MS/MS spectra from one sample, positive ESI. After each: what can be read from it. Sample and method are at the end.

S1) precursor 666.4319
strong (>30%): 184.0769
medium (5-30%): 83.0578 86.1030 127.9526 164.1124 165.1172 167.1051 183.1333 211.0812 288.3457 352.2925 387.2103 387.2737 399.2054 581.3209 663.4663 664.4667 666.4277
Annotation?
Best ion formula, uncertain: C33H65NO10P+. A better scan would help confirm this. Observed at 7.5 min.

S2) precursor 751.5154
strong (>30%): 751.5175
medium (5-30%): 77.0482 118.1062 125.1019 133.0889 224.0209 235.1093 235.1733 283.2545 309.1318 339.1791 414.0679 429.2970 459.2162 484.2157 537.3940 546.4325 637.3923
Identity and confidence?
Best ion formula, uncertain: C37H76NaO13+. Another ion of the same compound would help confirm this. Observed at 7.5 min.

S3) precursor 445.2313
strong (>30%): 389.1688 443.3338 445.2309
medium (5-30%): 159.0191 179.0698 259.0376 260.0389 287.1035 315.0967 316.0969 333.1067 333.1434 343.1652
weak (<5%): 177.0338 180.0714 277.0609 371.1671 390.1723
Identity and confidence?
Best ion formula, uncertain: C20H39NaO7P+. Observed at 7.9 min.

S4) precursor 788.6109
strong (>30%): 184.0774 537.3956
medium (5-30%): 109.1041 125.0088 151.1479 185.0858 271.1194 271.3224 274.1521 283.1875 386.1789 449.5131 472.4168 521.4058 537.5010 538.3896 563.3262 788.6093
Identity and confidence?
Best ion formula, uncertain: C44H87NO8P+. A better scan would help confirm this. Observed at 8.4 min.

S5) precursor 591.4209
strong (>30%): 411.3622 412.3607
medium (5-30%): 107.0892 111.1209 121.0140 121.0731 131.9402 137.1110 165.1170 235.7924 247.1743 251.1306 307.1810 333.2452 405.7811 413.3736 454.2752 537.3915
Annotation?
Best ion formula, uncertain: C35H59O7+. A better scan would help confirm this. Some main peaks are unassigned, so the spectrum may be mixed. Observed at 8.4 min.

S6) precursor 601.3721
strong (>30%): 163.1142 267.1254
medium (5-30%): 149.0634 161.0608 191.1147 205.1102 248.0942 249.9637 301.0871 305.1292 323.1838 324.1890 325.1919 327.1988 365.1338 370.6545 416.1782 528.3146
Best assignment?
Best ion formula, uncertain: C35H53O8+. A better scan would help confirm this. Some main peaks are unassigned, so the spectrum may be mixed. Observed at 8.6 min.

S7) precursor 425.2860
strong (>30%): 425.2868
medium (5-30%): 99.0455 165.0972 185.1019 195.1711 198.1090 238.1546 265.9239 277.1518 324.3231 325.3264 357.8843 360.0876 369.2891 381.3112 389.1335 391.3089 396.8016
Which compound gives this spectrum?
Best ion formula, uncertain: C22H42NaO6+. Another ion of the same compound would help confirm this. Observed at 8.7 min.

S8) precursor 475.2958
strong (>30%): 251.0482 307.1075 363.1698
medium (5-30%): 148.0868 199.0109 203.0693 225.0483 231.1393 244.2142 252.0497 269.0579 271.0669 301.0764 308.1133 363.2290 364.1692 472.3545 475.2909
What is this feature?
Best ion formula, uncertain: C28H44O4P+. A better scan would help confirm this. Observed at 8.7 min.

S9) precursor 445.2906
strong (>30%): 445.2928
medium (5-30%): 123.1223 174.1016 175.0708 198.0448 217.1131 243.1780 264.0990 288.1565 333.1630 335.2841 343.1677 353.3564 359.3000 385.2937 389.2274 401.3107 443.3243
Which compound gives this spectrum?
Best ion formula, uncertain: C25H42NaO5+. Another ion of the same compound would help confirm this. Some main peaks are unassigned, so the spectrum may be mixed. Observed at 9.1 min.

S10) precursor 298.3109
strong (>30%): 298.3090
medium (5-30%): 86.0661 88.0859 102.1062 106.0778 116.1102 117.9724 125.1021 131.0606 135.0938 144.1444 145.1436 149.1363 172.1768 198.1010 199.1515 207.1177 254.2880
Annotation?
Best ion formula, uncertain: C19H40NO+. Some main peaks are unassigned, so the spectrum may be mixed. Observed at 9.4 min.

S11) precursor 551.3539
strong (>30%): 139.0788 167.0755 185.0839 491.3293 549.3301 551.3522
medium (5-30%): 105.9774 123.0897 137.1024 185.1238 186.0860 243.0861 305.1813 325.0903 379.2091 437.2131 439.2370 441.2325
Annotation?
Composition C29H52NaO8+; not identified further. A better scan would help confirm this. Observed at 9.5 min.

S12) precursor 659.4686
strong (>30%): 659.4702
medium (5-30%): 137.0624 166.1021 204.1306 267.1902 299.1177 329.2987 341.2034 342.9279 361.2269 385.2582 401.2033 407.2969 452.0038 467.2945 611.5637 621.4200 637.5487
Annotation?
Best ion formula, uncertain: C34H68NaO10+. Another ion of the same compound would help confirm this. Some main peaks are unassigned, so the spectrum may be mixed. Observed at 9.6 min.

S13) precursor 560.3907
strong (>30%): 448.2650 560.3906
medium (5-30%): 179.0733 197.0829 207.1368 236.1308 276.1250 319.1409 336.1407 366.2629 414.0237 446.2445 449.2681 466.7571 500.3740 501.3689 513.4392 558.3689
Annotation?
Best ion formula, uncertain: C31H55NNaO6+. A better scan would help confirm this. Observed at 9.7 min.

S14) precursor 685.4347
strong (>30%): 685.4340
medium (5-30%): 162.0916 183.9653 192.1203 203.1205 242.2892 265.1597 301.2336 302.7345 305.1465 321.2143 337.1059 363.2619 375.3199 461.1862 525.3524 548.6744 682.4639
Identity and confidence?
Composition C42H63NaO4P+; not identified further. Another ion of the same compound would help confirm this. Observed at 9.8 min.

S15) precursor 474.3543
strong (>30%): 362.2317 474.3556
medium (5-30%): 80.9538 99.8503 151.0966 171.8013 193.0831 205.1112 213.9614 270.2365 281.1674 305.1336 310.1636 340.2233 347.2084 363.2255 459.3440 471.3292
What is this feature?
Best ion formula, uncertain: C29H48NO4+. A better scan would help confirm this. Observed at 9.9 min.

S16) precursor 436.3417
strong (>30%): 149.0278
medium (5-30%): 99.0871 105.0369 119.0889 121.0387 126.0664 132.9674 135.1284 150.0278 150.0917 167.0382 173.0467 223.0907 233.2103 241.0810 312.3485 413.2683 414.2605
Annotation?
Best ion formula, uncertain: C26H46NO4+. Some main peaks are unassigned, so the spectrum may be mixed. Observed at 9.9 min.

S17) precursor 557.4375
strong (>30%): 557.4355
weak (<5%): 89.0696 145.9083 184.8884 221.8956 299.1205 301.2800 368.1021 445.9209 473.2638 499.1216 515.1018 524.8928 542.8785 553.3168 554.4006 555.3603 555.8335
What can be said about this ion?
Best ion formula, uncertain: C30H62NaO7+. Another ion of the same compound would help confirm this. Observed at 10.2 min.

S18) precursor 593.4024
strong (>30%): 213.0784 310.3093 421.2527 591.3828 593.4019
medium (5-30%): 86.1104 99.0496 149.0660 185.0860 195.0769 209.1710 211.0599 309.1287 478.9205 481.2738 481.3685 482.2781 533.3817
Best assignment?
Best ion formula, uncertain: C32H58NaO8+. A better scan would help confirm this. Observed at 10.2 min.

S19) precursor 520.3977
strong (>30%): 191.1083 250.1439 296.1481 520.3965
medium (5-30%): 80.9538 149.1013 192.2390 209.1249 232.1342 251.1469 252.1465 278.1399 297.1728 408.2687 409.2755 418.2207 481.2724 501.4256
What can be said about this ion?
Best ion formula, uncertain: C31H54NO5+. Some main peaks are unassigned, so the spectrum may be mixed. Observed at 10.3 min.

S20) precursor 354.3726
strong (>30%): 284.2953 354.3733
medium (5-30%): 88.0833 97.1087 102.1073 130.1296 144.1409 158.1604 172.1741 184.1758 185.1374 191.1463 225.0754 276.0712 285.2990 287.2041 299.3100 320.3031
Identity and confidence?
Likely formula C23H47NO ([M+H]+, ion C23H48NO+). Some main peaks are unassigned, so the spectrum may be mixed. Observed at 10.3 min.

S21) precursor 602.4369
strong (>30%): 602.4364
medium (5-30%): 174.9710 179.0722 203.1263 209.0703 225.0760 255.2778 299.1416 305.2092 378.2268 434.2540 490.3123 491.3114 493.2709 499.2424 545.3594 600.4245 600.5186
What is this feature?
Best ion formula, uncertain: C34H61NNaO6+. A better scan would help confirm this. Observed at 10.4 min.

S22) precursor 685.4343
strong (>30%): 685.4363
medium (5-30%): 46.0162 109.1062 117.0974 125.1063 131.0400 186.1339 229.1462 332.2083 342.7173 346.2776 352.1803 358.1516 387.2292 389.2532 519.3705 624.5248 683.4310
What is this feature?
Composition C42H63NaO4P+; not identified further. Another ion of the same compound would help confirm this. Some main peaks are unassigned, so the spectrum may be mixed. Observed at 10.6 min.

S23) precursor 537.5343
strong (>30%): 282.2804 [C18H36NO+]
medium (5-30%): 109.1062 181.0704 184.8912 219.8779 261.1322 281.2969 [C18H37N2+] 283.2831 291.8122 299.3056 [C18H39N2O+] 310.3132 311.2946 [C20H39O2+] 367.1647 371.1732 423.2639 426.7911 496.4431 535.3471
Identity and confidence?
Best ion formula, uncertain: C34H69N2O2+. Observed at 10.7 min.
Structure candidates for C34H68N2O2 [M+H]+, most likely first: N-[2-(hexadecanoylamino)ethyl]hexadecanamide, CCCCCCCCCCCCCCCC(=O)NCCNC(=O)CCCCCCCCCCCCCCC (0.29); 2-hexyl-N-[2-(2-hexyldecanoylamino)ethyl]decanamide, CCCCCCCCC(CCCCCC)C(=O)NCCNC(=O)C(CCCCCC)CCCCCCCC (0.08); other (0.63)

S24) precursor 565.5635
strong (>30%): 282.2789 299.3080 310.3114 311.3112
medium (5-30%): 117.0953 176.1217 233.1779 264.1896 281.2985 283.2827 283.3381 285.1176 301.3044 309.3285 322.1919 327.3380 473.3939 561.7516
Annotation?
Composition C36H73N2O2+; not identified further. A better scan would help confirm this. Some main peaks are unassigned, so the spectrum may be mixed. Observed at 10.9 min.

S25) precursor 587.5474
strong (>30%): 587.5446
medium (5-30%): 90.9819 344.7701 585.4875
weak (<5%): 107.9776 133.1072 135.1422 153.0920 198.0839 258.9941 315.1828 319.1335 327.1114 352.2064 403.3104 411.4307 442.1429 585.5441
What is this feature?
Best ion formula, uncertain: C36H72N2NaO2+. Another ion of the same compound would help confirm this. Observed at 10.9 min.

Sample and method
Organism or sample type: Mus musculus
MS platform: maXis
Study design: Metabolomes of organs from germ-free and specific pathogen free female mice were profiled to see how the microbiota shapes the chemistry of many body sites. Tissues were extracted with ethanol-water or methanol-water, with blanks and pooled mixes included.
Health: healthy
Method: extraction ethanol-water (9:1); C18 positive ESI
Extract: ethanol-water (9:1)
Genotype: germ free
Sex: female
Title: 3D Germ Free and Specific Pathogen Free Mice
